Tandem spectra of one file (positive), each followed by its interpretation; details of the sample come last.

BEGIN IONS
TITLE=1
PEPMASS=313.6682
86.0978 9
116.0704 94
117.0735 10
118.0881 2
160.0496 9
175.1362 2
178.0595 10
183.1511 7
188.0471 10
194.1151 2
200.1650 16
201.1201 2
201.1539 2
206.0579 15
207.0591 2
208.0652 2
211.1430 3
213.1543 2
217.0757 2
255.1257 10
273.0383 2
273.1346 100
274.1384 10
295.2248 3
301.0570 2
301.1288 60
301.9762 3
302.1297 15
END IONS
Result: Fragments with one fitting formula: 86.0978 C5H12N+. No formula scored well. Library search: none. tR 4.2 min.

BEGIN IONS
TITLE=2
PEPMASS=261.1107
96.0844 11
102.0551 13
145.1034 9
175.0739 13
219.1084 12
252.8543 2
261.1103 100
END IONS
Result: Tentative composition C15H17O4+. A better scan would help confirm this. tR 4.2 min.

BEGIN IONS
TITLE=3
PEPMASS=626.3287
116.0695 9
160.0521 5
178.0588 7
183.1505 25 C10H19N2O+
184.1533 5
188.0460 3
206.0541 16
211.1422 37
212.1491 5 C9H18N5O+
229.1530 16 C11H21N2O3+
230.1193 3
263.1400 5
273.1329 71
274.1324 13
301.1284 48
302.1345 10
326.2067 100
327.2092 18
398.1859 29
399.1848 6 C17H27N4O7+
483.2711 11
511.2643 65
512.2134 3
512.2686 22
513.2713 5
623.0248 3
624.0311 4
626.3293 38 C31H44N7O7+ (precursor)
END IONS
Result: Ion C31H44N7O7+, likely [M+H]+ of C31H43N7O7; structure open. (p = 0.73). tR 4.2 min.

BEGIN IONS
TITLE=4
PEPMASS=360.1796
87.0923 6
103.0388 7 C4H7O3+
114.0919 7 C6H12NO+
129.0688 16 C10H9+
151.0989 7
154.0606 6
166.0624 8
167.0665 8
168.0773 12
199.0637 9
205.0990 8
240.0118 8
251.1381 6
254.1513 18
256.2260 7
270.1144 8 C16H16NO3+ loss of C4H10O2
270.1465 21 C17H20NO2+ loss of C3H6O3
277.0525 6
282.1496 19 C18H20NO2+ loss of C2H6O3
283.1479 8
289.1194 7 C20H17O2+ loss of H9NO3
300.1520 10
301.1275 8
314.1732 9 C19H24NO3+ loss of CH2O2
325.1571 6
341.2440 15
358.1953 6
360.1821 100 C20H26NO5+ (precursor)
END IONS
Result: Tentative composition C20H26NO5+. A better scan would help confirm this. (p = 0.79). tR 4.2 min.

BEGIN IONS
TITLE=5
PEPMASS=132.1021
86.0944 57 C5H12N+ loss of CH2O2
91.0548 19
132.1004 100 C6H14NO2+ (precursor)
END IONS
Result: Ion C6H14NO2+, likely [M+H]+ of C6H13NO2; structure open. A better scan would help confirm this. (p = 0.82). tR 4.2 min.
Possible structures for C6H13NO2 [M+H]+ (probability): Isoleucine, CCC(C)C(N)C(=O)O, p=0.30; Leucine, CC(C)CC(N)C(=O)O, p=0.03; none of these, p=0.67

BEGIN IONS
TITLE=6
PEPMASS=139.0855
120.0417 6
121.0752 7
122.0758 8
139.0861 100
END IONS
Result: The ion is C7H11N2O+. A better scan would help confirm this. tR 4.2 min.

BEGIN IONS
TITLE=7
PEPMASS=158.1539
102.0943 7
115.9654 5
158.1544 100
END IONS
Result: Tentative composition C9H20NO+. A better scan would help confirm this. tR 4.4 min.

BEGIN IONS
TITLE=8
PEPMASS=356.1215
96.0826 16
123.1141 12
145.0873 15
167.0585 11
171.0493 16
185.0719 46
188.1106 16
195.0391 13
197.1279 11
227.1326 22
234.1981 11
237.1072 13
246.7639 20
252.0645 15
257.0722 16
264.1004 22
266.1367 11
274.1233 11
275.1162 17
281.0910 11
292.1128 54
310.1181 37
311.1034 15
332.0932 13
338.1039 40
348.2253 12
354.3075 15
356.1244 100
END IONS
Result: Precursor loses CH3NO to 311.1034, CH2O2 to 310.1181, C2H5NO2 to 281.0910. No formula scored well. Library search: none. tR 4.4 min.

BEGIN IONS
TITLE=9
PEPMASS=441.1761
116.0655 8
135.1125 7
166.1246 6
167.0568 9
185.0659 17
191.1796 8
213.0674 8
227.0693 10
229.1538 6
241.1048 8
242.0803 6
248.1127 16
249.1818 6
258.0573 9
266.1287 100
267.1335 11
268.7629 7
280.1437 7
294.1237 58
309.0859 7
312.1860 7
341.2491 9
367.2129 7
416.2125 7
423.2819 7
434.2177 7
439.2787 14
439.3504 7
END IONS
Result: Tentative formulas, best first: C22H25N4O6+ 0.10. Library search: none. tR 4.4 min.

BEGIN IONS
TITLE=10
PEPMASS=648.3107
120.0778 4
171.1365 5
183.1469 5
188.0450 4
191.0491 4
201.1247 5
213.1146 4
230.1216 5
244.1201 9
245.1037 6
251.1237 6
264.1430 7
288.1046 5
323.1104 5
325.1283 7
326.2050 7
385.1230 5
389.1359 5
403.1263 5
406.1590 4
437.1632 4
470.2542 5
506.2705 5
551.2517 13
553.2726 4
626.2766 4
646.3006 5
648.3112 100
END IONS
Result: Ion C31H43N7NaO7+, likely [M+Na]+ of C31H43N7O7; structure open. Another ion of the same compound would help confirm this. (p = 0.82). tR 4.4 min.

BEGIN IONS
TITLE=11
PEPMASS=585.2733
86.0979 43 C5H12N+
95.0791 11
116.0688 8
120.0787 46
132.1033 9 C6H14NO2+
167.1182 10 C9H15N2O+
203.1033 11 C8H15N2O4+
229.1419 11
232.1199 8
233.1590 12
261.1131 8
279.1705 19
280.1422 10 C17H18N3O+
289.1060 22
307.1141 36
308.0716 8
308.1241 19
352.1473 9
385.2451 9
392.1927 15
393.2046 20
420.1936 100
421.1991 32
440.2452 11
453.2863 11
467.2505 9
507.2698 8
567.2697 9
END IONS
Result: [M+H]+ of C30H40N4O6S; probably CSCCC(NC=O)C(=O)NC(CC(C)C)C(=O)NC(Cc1ccccc1)C(=O)NC(Cc1ccccc1)C(=O)O or a near isomer. (p = 0.72). tR 4.4 min.
Possible structures for C30H40N4O6S [M+H]+ (probability): CSCCC(NC=O)C(=O)NC(CC(C)C)C(=O)NC(Cc1ccccc1)C(=O)NC(Cc1ccccc1)C(=O)O, p=0.72; none of these, p=0.28

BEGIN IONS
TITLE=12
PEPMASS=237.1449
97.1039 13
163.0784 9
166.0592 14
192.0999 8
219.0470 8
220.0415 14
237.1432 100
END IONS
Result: Tentative composition C12H22NaO3+. Another ion of the same compound would help confirm this. tR 4.4 min.

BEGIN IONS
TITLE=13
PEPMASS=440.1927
116.0749 8
152.0676 5
167.0593 18 C11H7N2+
167.0836 6 C13H11+
179.0178 4
185.0667 18 C6H9N4O3+
203.1833 6
212.0767 5 C7H10N5O3+
224.1643 4
229.1594 8 C16H21O+
255.1195 4
280.1442 100 C17H18N3O+ loss of C5H8N2O4
281.0949 4
281.1453 20
282.0986 5 C14H12N5O2+ loss of C8H14O3
282.1652 4
299.0893 4 C17H15O5+ loss of C5H11N5
306.1232 4 C18H16N3O2+ loss of C4H10N2O3
308.0940 6
308.1396 85 C18H18N3O2+ loss of C4H8N2O3
309.1347 9 C17H17N4O2+ loss of C5H9NO3
324.2376 5
326.2029 6
355.1464 4
380.1545 4
407.1856 4
429.2424 5
438.2455 5
END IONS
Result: Ion C22H26N5O5+, likely [M+H]+ of C22H25N5O5; structure open. A better scan would help confirm this. (p = 0.73). tR 4.4 min.
Possible structures for C22H25N5O5 [M+H]+ (probability): CC(C)CC(NC(=O)c1cc2c(cn1)[nH]c1ccccc12)C(=O)NC(CC(N)=O)C(=O)O (in silico), p=0.13; none of these, p=0.87

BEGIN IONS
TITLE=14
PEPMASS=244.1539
85.0604 11
86.0612 13 C4H8NO+ loss of C8H14O3
95.0869 14 C7H11+ loss of C5H11NO4
132.0994 15
165.1590 9
170.1564 15
183.1786 7
185.9424 4
197.1257 15
198.1105 12 C10H16NO3+ loss of C2H6O
198.1485 100 C11H20NO2+ loss of CH2O2
201.1451 12
209.1499 10
219.9626 18
227.1821 13
228.0944 14
244.1575 33
END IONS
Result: Tentative composition C12H22NO4+. (p = 0.79). tR 4.5 min.

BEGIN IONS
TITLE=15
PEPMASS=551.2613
167.0626 4
185.0735 3
195.0339 5
195.0620 4
213.0710 6
215.1427 4 C15H19O+
229.1513 6
230.1132 5 C9H16N3O4+
233.1387 5
244.1306 20
263.1431 5
264.0913 3
280.1424 60
281.1071 3
281.1460 10
308.1379 100
309.0810 4 C12H13N4O6+
309.1454 27
310.1323 4
337.1136 4 C14H17N4O6+
341.1860 4
345.2252 4
353.2265 3
365.2372 6
425.2162 4
428.2278 3
533.2350 4
551.2565 5 C28H35N6O6+ (precursor)
END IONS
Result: Ion C28H35N6O6+, likely [M+H]+ of C28H34N6O6; structure open. Likely class: Carboxylic acids and derivatives. (p = 0.88). tR 4.5 min.

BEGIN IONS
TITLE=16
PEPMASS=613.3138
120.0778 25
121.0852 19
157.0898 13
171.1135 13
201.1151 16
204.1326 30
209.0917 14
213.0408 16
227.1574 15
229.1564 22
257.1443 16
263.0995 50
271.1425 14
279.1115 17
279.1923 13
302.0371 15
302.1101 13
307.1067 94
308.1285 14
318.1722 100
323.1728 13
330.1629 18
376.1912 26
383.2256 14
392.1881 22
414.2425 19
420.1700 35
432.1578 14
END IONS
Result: Fragments with one fitting formula: 121.0852 C5H13O3+. No formula scored well. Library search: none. tR 4.6 min.

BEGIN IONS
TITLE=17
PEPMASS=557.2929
167.0503 9 C12H7O+
170.1179 9 C9H16NO2+
231.0674 10
235.1249 9 C16H15N2+
242.1518 8
243.8923 8
245.1096 11
263.1438 18 C19H19O+
283.2008 7 C15H27N2O3+
291.2232 10
295.1666 39
304.1667 8
326.7890 7
360.1047 11 C18H18NO7+ loss of C11H23N3
360.1893 100 C19H26N3O4+ loss of C10H15NO3
361.1977 18
373.2057 7 C16H29N4O6+ loss of C13H12O
384.0498 7
392.1549 8
392.2162 11
395.2111 7
410.1593 8 C23H24NO6+ loss of C6H17N3O
446.1268 11
455.1878 8 C23H27N4O6+ loss of C6H14O
460.2331 7 C25H34NO7+ loss of C4H7N3
520.2875 8
547.9210 9
554.3156 11
END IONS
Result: Tentative composition C29H41N4O7+. A better scan would help confirm this. (p = 0.73). tR 4.6 min.

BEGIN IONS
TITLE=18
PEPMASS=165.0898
120.0755 12
123.0446 11 C7H7O2+ loss of C3H6
147.0787 16 C10H11O+ loss of H2O
165.0915 100 C10H13O2+ (precursor)
END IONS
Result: Ion C10H13O2+, likely [M+H]+ of C10H12O2; structure open. (p = 0.83). tR 4.6 min.
Possible structures for C10H12O2 [M+H]+ (probability): 2-methyl-2,3,7,8-tetrahydrochromen-4-one, CC1CC(=O)C2=C(CCC=C2)O1, p=0.26; CC1(C)Cc2cccc(O)c2O1, p=0.06; Thujaplicin, CC(C)c1ccccc(=O)c1O, p=0.06; none of these, p=0.62

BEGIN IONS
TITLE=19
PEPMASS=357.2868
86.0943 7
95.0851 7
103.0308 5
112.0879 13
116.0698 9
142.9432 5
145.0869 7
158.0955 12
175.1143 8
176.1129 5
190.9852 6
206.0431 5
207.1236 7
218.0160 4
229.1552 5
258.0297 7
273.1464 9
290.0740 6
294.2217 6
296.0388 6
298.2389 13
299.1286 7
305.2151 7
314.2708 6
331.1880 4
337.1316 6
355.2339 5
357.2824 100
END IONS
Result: Tentative composition C18H37N4O3+. A better scan would help confirm this. tR 4.6 min.

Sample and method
Source: Staphylococcus epidermidis
MS platform: maXis
Medium: Tryptic Soy Broth
Setting: healthy human skin isolate
Extract: methanol
Material: bacterial culture supernatant extract
Data set: Staphylococcus healthy skin isolates
Accession: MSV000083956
